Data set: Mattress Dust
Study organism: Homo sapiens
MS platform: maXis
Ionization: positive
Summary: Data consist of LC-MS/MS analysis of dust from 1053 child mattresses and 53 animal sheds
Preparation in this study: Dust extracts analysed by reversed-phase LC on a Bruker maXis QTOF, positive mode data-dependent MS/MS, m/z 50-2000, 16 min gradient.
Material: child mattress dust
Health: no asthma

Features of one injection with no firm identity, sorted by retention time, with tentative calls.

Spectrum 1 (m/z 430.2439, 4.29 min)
430.243 / 62 <precursor>
242.137 / 60 <C12H20NO4+>
217.125 / 64
216.124 / 1000 <C10H18NO4+>
176.090 / 68 <C7H14NO4+>
160.068 / 51
159.066 / 450 <C7H11O4+ (*CCOC(=O)CCC(=O)OC)>
123.117 / 211 <C9H15+>
115.037 / 155 <C5H7O3+ (*C(=O)CCC(=O)OC)>
102.092 / 49 <C5H12NO+>
99.043 / 143 <C5H7O2+>
Annotation: [M+H]+ of C21H35NO8, probably COC(=O)CCC(=O)OCCN1C(C)(C)CC(OC(=O)CCC(=O)OC)CC1(C)C.
Possible structures for C21H35NO8 [M+H]+ (probability): COC(=O)CCC(=O)OCCN1C(C)(C)CC(OC(=O)CCC(=O)OC)CC1(C)C (0.78); other (0.22)

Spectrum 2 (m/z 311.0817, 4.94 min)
311.082 / 105 <precursor>
246.101 / 43
245.104 / 79 <C12H13N4O2+>
218.024 / 92 <C6H8N3O4S+ (*S(=O)(=O)Nc1cc(OC)nc(OC)n1)>
173.058 / 123
157.080 / 57
156.077 / 1000 <C6H10N3O2+ (*Nc1cc(OC)nc(OC)n1)>
156.012 / 276 <C6H6NO2S+ (*S(=O)(=O)c1ccc(N)cc1)>
155.068 / 64
154.061 / 137 <C6H8N3O2+ (*Nc1cc(OC)nc(OC)n1)>
141.053 / 64
127.052 / 43 <C5H7N2O2+>
109.047 / 59
108.045 / 302 <C6H6NO+>
Annotation: [M+H]+ of C12H14N4O4S, probably Sulfadimethoxine, COc1cc(NS(=O)(=O)c2ccc(N)cc2)nc(OC)n1. Class: Benzene and substituted derivatives.
Possible structures for C12H14N4O4S [M+H]+ (probability): Sulfadimethoxine, COc1cc(NS(=O)(=O)c2ccc(N)cc2)nc(OC)n1 (0.78); sulphamoprine, COc1cc(OC)nc(NS(=O)(=O)c2ccc(N)cc2)n1 (0.09); Sulfadoxine, COc1ncnc(NS(=O)(=O)c2ccc(N)cc2)c1OC (0.05); other (0.08)

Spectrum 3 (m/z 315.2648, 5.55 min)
213.203 / 171
212.201 / 1000 <C13H26NO+>
155.143 / 152 <C10H19O+>
Annotation: Tentatively 2-[3-(decanoylamino)propyl-dimethylazaniumyl]acetate, CCCCCCCCCC(=O)NCCC[N+](C)(C)CC(=O)[O-] (C17H34N2O3, [M+H]+).
Possible structures for C17H34N2O3 [M+H]+ (probability): 2-[3-(decanoylamino)propyl-dimethylazaniumyl]acetate, CCCCCCCCCC(=O)NCCC[N+](C)(C)CC(=O)[O-] (0.54); other (0.46)

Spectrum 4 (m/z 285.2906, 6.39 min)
285.289 / 55 <precursor>
241.236 / 194
240.233 / 1000 <C15H30NO+>
183.174 / 110 <C12H23O+>
Annotation: Likely N-[3-(Dimethylamino)propyl]dodecanamide, CCCCCCCCCCCC(=O)NCCCN(C)C or a close isomer (C17H36N2O, [M+H]+). Class: Fatty Acyls.
Possible structures for C17H36N2O [M+H]+ (probability): N-[3-(Dimethylamino)propyl]dodecanamide, CCCCCCCCCCCC(=O)NCCCN(C)C (0.90); other (0.10)

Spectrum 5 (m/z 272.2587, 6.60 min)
272.259 / 1000 <precursor>
158.929 / 42
104.072 / 160 <C4H10NO2+>
Annotation: Tentative composition C16H34NO2+.
Possible structures for C16H33NO2 [M+H]+ (probability): 2-(Dodecyldimethylammonio)acetate, CCCCCCCCCCCC[N+](C)(C)CC(=O)[O-] (0.14); other (0.86)

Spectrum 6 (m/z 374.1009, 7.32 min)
374.100 / 67 <precursor>
335.073 / 286
334.082 / 202
333.074 / 1000 <C15H14ClN4O3+>
319.068 / 69
291.046 / 210 <C16H8ClN4+>
290.056 / 79 <C15H13ClNO3+>
289.049 / 646 <C13H10ClN4O2+>
275.043 / 75
183.991 / 95 <C6H3ClN3O2+>
172.085 / 59 <C10H10N3+>
159.093 / 62
155.984 / 99 <C6H3ClNO2+>
105.057 / 123
Annotation: Tentative composition C17H17ClN5O3+.

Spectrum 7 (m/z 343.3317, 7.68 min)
326.305 / 133 <C20H40NO2+>
283.281 / 172
282.279 / 1000 <C18H36NO+>
256.232 / 43
255.233 / 189 <C16H31O2+>
Annotation: Likely formula C20H42N2O2 ([M+H]+, ion C20H43N2O2+).
Possible structures for C20H42N2O2 [M+H]+ (probability): N-[2-(2-hydroxyethylamino)ethyl]hexadecanamide, CCCCCCCCCCCCCCCC(=O)NCCNCCO (0.30); CCCCCCCCCCCCCCCC(=O)N(CCN)CCO (in silico) (0.09); other (0.61)

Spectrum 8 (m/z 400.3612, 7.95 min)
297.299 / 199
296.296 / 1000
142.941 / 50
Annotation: Likely pendecamaine, CCCCCCCCCCCCCCCC(=O)NCCC[N+](C)(C)CC(=O)[O-] or a close isomer (C23H46N2O3, [M+H]+). The selected precursor is its M+1 isotope peak.

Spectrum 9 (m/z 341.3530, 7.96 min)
341.352 / 155 <precursor>
297.298 / 212
296.296 / 1000 <C19H38NO+>
Annotation: Tentative composition C21H45N2O+. Class: Fatty Acyls.
Possible structures for C21H44N2O [M+H]+ (probability): N-[3-(dimethylamino)propyl]hexadecanamide, CCCCCCCCCCCCCCCC(=O)NCCCN(C)C (0.38); N-[2-(dimethylamino)ethyl]heptadecanamide, CCCCCCCCCCCCCCCCC(=O)NCCN(C)C (0.16); N-[2-(dimethylamino)ethyl]-N-methylhexadecanamide, CCCCCCCCCCCCCCCC(=O)N(C)CCN(C)C (0.07); other (0.39)

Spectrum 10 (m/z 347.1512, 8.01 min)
347.150 / 671 <precursor>
244.082 / 238
243.076 / 165
242.069 / 122
226.098 / 256 <C13H12N3O+>
212.094 / 173
211.086 / 526 <C13H11N2O+>
210.078 / 114
199.087 / 156 <C12H11N2O+>
135.056 / 460 <C7H7N2O+>
125.060 / 101 <C7H9O2+>
122.036 / 115 <C5H4N3O+>
108.051 / 103
107.050 / 1000 <C7H7O+>
Annotation: Tentatively Cc1cc(O)ccc1N=Nc1ccc(N=Nc2ccc(O)cc2C)cc1 or a related isomer (C20H18N4O2, [M+H]+).
Possible structures for C20H18N4O2 [M+H]+ (probability): Cc1cc(O)ccc1N=Nc1ccc(N=Nc2ccc(O)cc2C)cc1 (0.36); Cc1cc(N=Nc2ccc(N=Nc3ccc(O)cc3C)cc2)ccc1O (0.03); other (0.61)

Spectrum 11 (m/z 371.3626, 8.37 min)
371.363 / 65 <precursor>
355.340 / 47
354.335 / 161 <C22H44NO2+>
311.313 / 252
310.311 / 1000 <C20H40NO+>
284.267 / 204
283.263 / 897 <C18H35O2+>
Annotation: Likely formula C22H46N2O2 ([M+H]+, ion C22H47N2O2+).
Possible structures for C22H46N2O2 [M+H]+ (probability): N-[2-(2-hydroxyethylamino)ethyl]octadecanamide, CCCCCCCCCCCCCCCCCC(=O)NCCNCCO (0.30); N-(2-aminoethyl)-N-(2-hydroxyethyl)octadecanamide, CCCCCCCCCCCCCCCCCC(=O)N(CCN)CCO (0.03); other (0.67)

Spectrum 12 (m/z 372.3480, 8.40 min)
372.345 / 94 <precursor>
354.337 / 63 <C22H44NO2+>
311.311 / 116
310.311 / 352 <C20H40NO+>
284.266 / 212
283.264 / 1000 <C18H35O2+>
Annotation: Likely formula C22H45NO3 ([M+H]+, ion C22H46NO3+).
Possible structures for C22H46NO3 [M]+ (probability): 2-hexadecanoyloxyethyl-(2-hydroxyethyl)-dimethylazanium, CCCCCCCCCCCCCCCC(=O)OCC[N+](C)(C)CCO (0.11); other (0.89)

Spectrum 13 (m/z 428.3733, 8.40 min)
428.371 / 107 <precursor>
310.281 / 221
309.279 / 1000 <C20H37O2+>
Annotation: Tentatively CCCCCCCCC=CCCCCCCCC(=O)OCC[N+](C)(CCO)CCO or a related isomer (C25H50NO4, [M]+).
Possible structures for C25H50NO4 [M]+ (probability): CCCCCCCCC=CCCCCCCCC(=O)OCC[N+](C)(CCO)CCO (0.59); other (0.41)

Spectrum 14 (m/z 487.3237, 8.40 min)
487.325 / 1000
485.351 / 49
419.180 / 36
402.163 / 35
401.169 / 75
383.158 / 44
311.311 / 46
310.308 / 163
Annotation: Composition C24H48NaO8+; not identified further. This scan alone may not settle the call.

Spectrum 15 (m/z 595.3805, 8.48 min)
595.381 / 1000 <precursor>
509.270 / 37 <C27H41O9+>
200.102 / 32
Annotation: Tentative composition C33H55O9+. This scan alone may not settle the call.
Possible structures for C33H54O9 [M+H]+ (probability): CC(C)CCC(O)C(C)C1C(OC2OC(CO)C(O)C(O)C2O)CC2C3CC=C4CC(O)CCC4(C)C3CC(=O)C21C (0.16); other (0.84)
